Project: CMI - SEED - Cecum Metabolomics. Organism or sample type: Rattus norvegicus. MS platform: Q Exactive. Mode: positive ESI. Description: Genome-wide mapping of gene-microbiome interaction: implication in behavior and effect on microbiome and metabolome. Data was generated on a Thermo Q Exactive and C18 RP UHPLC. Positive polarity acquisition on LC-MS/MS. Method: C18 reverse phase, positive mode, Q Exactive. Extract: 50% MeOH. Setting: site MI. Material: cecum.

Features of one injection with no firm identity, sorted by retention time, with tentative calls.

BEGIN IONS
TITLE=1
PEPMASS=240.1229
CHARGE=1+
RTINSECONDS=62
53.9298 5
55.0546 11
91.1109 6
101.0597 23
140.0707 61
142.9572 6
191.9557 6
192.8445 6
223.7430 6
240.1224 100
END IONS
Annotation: Tentative composition C12H18NO4+. Estimated probability 0.58.

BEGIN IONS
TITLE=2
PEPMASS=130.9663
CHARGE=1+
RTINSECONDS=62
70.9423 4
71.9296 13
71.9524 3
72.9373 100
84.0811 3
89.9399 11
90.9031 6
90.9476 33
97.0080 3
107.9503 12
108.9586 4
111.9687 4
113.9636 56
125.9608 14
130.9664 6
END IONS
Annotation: Reads as inorganic or metal-containing ion. Estimated probability 0.80.

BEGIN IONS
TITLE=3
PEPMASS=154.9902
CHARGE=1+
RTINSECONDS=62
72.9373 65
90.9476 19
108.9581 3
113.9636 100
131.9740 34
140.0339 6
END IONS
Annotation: Reads as inorganic or metal-containing ion. Estimated probability 0.80.

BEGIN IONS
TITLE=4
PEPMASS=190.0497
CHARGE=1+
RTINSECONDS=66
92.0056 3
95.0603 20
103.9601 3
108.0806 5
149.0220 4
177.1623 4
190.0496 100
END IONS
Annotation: Ion formula C10H8NO3+; adduct and structure open. This scan alone may not settle the call.

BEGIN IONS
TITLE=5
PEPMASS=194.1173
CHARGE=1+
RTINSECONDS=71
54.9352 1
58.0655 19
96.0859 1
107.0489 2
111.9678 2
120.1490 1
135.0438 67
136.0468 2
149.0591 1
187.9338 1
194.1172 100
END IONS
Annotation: Precursor loses C3H9N to 135.0438. [M]+ of C11H16NO2; best candidate, uncertain: (4-carboxyphenyl)methyl-trimethylazanium, C[N+](C)(C)Cc1ccc(C(=O)O)cc1. Estimated probability 0.57.
Ranked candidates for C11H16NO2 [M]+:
(4-carboxyphenyl)methyl-trimethylazanium, C[N+](C)(C)Cc1ccc(C(=O)O)cc1: 0.57
(3-carboxyphenyl)methyl-trimethylazanium, C[N+](C)(C)Cc1cccc(C(=O)O)c1: 0.06
none of these: 0.37

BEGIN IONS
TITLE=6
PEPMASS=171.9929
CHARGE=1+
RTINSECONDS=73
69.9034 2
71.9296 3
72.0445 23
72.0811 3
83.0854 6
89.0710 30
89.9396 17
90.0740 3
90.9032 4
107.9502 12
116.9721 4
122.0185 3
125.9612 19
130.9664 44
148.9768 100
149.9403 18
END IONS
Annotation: Reads as inorganic or metal-containing ion. Estimated probability 0.80.

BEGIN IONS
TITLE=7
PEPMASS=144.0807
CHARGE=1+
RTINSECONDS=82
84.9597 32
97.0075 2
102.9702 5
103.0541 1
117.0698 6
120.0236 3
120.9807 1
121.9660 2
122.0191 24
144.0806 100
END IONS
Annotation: Reads as inorganic or metal-containing ion. This scan alone may not settle the call. Estimated probability 0.77.

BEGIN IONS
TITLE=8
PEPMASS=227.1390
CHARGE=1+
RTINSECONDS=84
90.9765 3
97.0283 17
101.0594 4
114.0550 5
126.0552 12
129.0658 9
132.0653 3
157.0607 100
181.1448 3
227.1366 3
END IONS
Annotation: [M+H]+ of C11H18N2O3; best candidate, uncertain: pentobarbital, CCCC(C)C1(CC)C(=O)NC(=O)NC1=O. Estimated probability 0.62.
Ranked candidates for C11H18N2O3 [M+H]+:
pentobarbital, CCCC(C)C1(CC)C(=O)NC(=O)NC1=O: 0.62
Amobarbital, CCC1(CCC(C)C)C(=O)N=C(O)NC1=O: 0.14
5-ethyl-5-pentan-3-yl-1,3-diazinane-2,4,6-trione, CCC(CC)C1(CC)C(=O)NC(=O)NC1=O: 0.08
none of these: 0.16

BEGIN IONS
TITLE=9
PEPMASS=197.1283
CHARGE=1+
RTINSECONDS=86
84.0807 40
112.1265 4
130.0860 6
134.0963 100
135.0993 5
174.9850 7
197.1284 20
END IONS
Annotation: [M+H]+ of C10H16N2O2, probably alpha-Amino-1H-pyrrole-1-hexanoic acid, NC(CCCCn1cccc1)C(=O)O. Likely class: Carboxylic acids and derivatives. Estimated probability 0.72.
Ranked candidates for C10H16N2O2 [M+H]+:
alpha-Amino-1H-pyrrole-1-hexanoic acid, NC(CCCCn1cccc1)C(=O)O: 0.72
none of these: 0.28

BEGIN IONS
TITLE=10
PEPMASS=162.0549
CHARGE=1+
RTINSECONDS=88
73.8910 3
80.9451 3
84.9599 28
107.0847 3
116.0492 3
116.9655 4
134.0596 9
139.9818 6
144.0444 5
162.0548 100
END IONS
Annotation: Precursor loses H2O to 144.0444, CO to 134.0596, CH2O2 to 116.0492. Assigned ions: 144.0444 C9H6NO+, 134.0596 C8H8NO+, 116.0492 C8H6N+. Tentative composition C9H8NO2+.

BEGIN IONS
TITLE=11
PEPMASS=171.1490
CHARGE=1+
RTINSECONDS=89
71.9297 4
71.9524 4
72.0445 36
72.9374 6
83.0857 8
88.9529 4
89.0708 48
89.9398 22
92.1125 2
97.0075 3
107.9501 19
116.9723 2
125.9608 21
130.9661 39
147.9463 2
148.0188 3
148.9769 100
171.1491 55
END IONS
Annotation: Assigned ions: 89.0708 C3H9N2O+, 83.0857 C6H11+, 72.0445 C3H6NO+. Tentative composition C9H19N2O+. Some main peaks are unassigned, so the spectrum may be mixed.

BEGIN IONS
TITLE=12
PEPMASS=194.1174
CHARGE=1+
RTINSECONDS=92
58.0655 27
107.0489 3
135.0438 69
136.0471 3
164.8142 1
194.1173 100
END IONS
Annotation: Precursor loses C3H9N to 135.0438. [M]+ of C11H16NO2; best candidate, uncertain: (4-carboxyphenyl)methyl-trimethylazanium, C[N+](C)(C)Cc1ccc(C(=O)O)cc1. Estimated probability 0.58.
Ranked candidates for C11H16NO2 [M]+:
(4-carboxyphenyl)methyl-trimethylazanium, C[N+](C)(C)Cc1ccc(C(=O)O)cc1: 0.58
(3-carboxyphenyl)methyl-trimethylazanium, C[N+](C)(C)Cc1cccc(C(=O)O)c1: 0.06
none of these: 0.36

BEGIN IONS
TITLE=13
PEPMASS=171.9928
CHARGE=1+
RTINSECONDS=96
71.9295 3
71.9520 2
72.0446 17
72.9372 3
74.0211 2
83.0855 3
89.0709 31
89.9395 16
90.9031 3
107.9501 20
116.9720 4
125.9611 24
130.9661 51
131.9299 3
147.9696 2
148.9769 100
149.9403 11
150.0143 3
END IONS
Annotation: Reads as inorganic or metal-containing ion. Estimated probability 0.80.

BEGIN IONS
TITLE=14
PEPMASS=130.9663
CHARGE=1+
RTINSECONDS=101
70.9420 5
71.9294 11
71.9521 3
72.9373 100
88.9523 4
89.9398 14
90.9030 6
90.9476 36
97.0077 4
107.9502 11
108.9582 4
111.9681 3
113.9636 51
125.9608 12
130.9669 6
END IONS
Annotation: Reads as inorganic or metal-containing ion. Estimated probability 0.80.

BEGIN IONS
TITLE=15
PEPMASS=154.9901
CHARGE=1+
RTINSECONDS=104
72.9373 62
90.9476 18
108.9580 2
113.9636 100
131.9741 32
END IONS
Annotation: Reads as inorganic or metal-containing ion. Estimated probability 0.80.
